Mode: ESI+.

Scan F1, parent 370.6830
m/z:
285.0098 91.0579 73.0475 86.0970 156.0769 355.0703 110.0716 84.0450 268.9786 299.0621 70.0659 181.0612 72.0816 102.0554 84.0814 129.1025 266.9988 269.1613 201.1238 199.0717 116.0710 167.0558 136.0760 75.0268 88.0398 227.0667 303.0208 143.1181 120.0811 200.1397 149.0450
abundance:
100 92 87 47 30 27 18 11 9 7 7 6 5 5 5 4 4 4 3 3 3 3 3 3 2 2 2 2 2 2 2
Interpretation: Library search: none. No formula scored well. By mass alone: 156.0769 C6H10N3O2+, 110.0716 C5H8N3+, 86.0970 C5H12N+, 84.0450 C4H6NO+, 72.0816 C4H10N+, 70.0659 C4H8N+. Possible markers: 110.0716 (histidine immonium), 86.0970 (leucine or isoleucine immonium). RT = 8.1 min

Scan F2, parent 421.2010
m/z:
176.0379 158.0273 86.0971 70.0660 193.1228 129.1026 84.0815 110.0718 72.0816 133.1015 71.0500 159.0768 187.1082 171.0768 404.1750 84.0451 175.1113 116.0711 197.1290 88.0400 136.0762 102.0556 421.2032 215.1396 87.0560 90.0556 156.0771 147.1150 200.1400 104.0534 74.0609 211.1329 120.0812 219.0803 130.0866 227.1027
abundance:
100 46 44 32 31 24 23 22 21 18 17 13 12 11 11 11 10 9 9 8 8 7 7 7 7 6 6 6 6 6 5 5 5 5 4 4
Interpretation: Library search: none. Tentative formulas, best first: C18H33N2O7S+, score 0.75; C19H29N6O3S+, score 0.16. Under C18H33N2O7S+: assigned ions: 404.1750 C18H30NO7S+, 227.1027 C10H15N2O4+, 219.0803 C8H15N2O3S+, 215.1396 C10H19N2O3+, 211.1329 C12H19O3+, 197.1290 C10H17N2O2+, 193.1228 C12H17O2+, 187.1082 C8H15N2O3+, 176.0379 C6H10NO3S+, 171.0768 C7H11N2O3+, 159.0768 C6H11N2O3+, 158.0273 C6H8NO2S+, 136.0762 C8H10NO+, 133.1015 C10H13+, 130.0866 C6H12NO2+, 129.1026 C6H13N2O+, 120.0812 C8H10N+, 116.0711 C5H10NO2+, 104.0534 C4H10NS+, 102.0556 C4H8NO2+, 90.0556 C3H8NO2+, 88.0400 C3H6NO2+, 87.0560 C3H7N2O+, 86.0971 C5H12N+, 84.0815 C5H10N+, 84.0451 C4H6NO+, 74.0609 C3H8NO+, 72.0816 C4H10N+, 71.0500 C4H7O+, 70.0660 C4H8N+. Mass differences fit NH3 to 404.1750. RT = 8.1 min

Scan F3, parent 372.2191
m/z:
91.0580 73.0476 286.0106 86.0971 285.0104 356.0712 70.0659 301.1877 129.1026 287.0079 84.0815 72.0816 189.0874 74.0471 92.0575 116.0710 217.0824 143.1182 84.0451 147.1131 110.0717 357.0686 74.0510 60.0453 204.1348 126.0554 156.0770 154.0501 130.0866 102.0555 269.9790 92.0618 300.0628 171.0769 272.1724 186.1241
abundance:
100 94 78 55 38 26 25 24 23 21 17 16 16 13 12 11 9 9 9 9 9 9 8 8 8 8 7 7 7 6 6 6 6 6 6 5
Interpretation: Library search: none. No formula scored well. By mass alone: 171.0769 C7H11N2O3+, 156.0770 C6H10N3O2+, 147.1131 C6H15N2O2+, 116.0710 C5H10NO2+, 110.0717 C5H8N3+, 102.0555 C4H8NO2+, 86.0971 C5H12N+, 84.0815 C5H10N+, 84.0451 C4H6NO+, 72.0816 C4H10N+, 70.0659 C4H8N+, 60.0453 C2H6NO+. Possible markers: 86.0971 (leucine or isoleucine immonium), 84.0815 (lysine or pipecolate immonium), 70.0659 (proline immonium). RT = 8.1 min

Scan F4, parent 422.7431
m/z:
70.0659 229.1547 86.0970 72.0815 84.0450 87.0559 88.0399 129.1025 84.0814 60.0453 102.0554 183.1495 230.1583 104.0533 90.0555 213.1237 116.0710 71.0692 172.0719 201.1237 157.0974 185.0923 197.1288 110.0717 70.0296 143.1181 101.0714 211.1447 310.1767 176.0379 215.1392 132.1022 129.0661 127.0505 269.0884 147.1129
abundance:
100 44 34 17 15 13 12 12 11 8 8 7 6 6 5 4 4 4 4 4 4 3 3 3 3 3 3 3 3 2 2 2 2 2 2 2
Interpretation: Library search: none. No formula scored well. By mass alone: 102.0554 C4H8NO2+, 90.0555 C3H8NO2+, 88.0399 C3H6NO2+, 87.0559 C3H7N2O+, 86.0970 C5H12N+, 84.0814 C5H10N+, 84.0450 C4H6NO+, 72.0815 C4H10N+, 70.0659 C4H8N+, 60.0453 C2H6NO+. Possible markers: 86.0970 (leucine or isoleucine immonium), 70.0659 (proline immonium). RT = 8.1 min

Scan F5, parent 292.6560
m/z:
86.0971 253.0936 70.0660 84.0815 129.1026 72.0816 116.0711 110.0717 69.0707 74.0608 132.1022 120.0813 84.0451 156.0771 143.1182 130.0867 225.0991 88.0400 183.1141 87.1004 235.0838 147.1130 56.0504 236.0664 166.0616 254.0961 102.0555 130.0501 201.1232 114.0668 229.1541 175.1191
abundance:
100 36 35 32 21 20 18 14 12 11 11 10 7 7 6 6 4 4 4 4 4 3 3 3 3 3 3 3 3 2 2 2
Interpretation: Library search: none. No formula scored well. By mass alone: 86.0971 C5H12N+, 84.0815 C5H10N+, 84.0451 C4H6NO+, 74.0608 C3H8NO+, 72.0816 C4H10N+, 70.0660 C4H8N+, 69.0707 C5H9+. Possible markers: 86.0971 (leucine or isoleucine immonium), 84.0815 (lysine or pipecolate immonium), 70.0660 (proline immonium). RT = 8.1 min

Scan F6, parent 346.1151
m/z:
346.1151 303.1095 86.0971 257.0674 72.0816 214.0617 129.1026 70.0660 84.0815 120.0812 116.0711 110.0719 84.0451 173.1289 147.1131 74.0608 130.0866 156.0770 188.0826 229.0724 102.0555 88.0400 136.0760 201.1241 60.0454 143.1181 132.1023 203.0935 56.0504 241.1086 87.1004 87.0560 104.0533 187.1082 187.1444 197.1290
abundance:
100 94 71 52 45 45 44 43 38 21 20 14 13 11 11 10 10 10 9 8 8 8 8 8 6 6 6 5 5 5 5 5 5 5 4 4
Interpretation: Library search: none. Tentative formulas, best first: C15H16N5O5+, score 0.37. Mass differences fit HNCO to 303.1095. By mass alone: 156.0770 C6H10N3O2+, 147.1131 C6H15N2O2+, 120.0812 C8H10N+, 116.0711 C5H10NO2+, 110.0719 C5H8N3+, 102.0555 C4H8NO2+, 88.0400 C3H6NO2+, 86.0971 C5H12N+, 84.0815 C5H10N+, 84.0451 C4H6NO+, 74.0608 C3H8NO+, 72.0816 C4H10N+, 70.0660 C4H8N+, 60.0454 C2H6NO+, 56.0504 C3H6N+. Possible markers: 120.0812 (phenylalanine immonium), 110.0719 (histidine immonium), 86.0971 (leucine or isoleucine immonium). RT = 8.2 min

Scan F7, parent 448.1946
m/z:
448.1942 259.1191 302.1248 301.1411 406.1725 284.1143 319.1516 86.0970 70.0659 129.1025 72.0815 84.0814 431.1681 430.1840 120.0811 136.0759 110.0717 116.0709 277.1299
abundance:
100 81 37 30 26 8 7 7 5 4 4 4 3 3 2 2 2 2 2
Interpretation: Tentatively NC1=NC2NCC(CNc3ccc(C(=O)NC(CCC(=O)O)C(=O)O)cc3)NC2C(=O)N1 (C19H25N7O6, [M+H]+). Likely class: Carboxylic acids and derivatives. Estimated probability 0.57. RT = 8.2 min.
Ranked candidates for C19H25N7O6 [M+H]+: NC1=NC2NCC(CNc3ccc(C(=O)NC(CCC(=O)O)C(=O)O)cc3)NC2C(=O)N1 (0.57) | none of these (0.43)
Assigned peaks: m/z 448.1942 C19H26N7O6+ precursor | m/z 431.1681 C19H23N6O6+ (NH3 lost) | m/z 406.1725 C18H24N5O6+ (CH2N2 lost) | m/z 319.1516 C14H19N6O3+ | m/z 302.1248 C14H16N5O3+ | m/z 129.1025 C6H13N2O+ | m/z 86.0970 C5H12N+ | m/z 84.0814 C5H10N+ | m/z 72.0815 C4H10N+ | m/z 70.0659 C4H8N+

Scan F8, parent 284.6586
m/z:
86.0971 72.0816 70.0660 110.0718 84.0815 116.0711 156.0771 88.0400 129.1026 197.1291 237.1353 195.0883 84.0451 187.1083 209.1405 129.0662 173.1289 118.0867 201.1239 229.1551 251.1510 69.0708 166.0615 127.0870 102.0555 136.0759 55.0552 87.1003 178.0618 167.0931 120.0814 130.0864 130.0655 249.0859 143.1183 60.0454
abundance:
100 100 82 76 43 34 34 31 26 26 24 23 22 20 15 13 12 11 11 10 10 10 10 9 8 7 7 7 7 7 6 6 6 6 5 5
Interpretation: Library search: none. No formula scored well. By mass alone: 84.0815 C5H10N+, 84.0451 C4H6NO+, 72.0816 C4H10N+, 70.0660 C4H8N+, 69.0708 C5H9+, 60.0454 C2H6NO+, 55.0552 C4H7+. Possible markers: 84.0815 (lysine or pipecolate immonium), 84.0451 (glutamate or glutamine fragment), 70.0660 (proline immonium). RT = 8.2 min

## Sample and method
Source: Mus musculus
Mass spectrometer: Q-Exactive
Study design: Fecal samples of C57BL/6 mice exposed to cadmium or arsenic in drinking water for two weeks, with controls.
Medium: drinking water
Method: nanoLC Q-Exactive positive DDA
Material: feces
Strain: C57BL/6
Time: 2 weeks exposure
Study: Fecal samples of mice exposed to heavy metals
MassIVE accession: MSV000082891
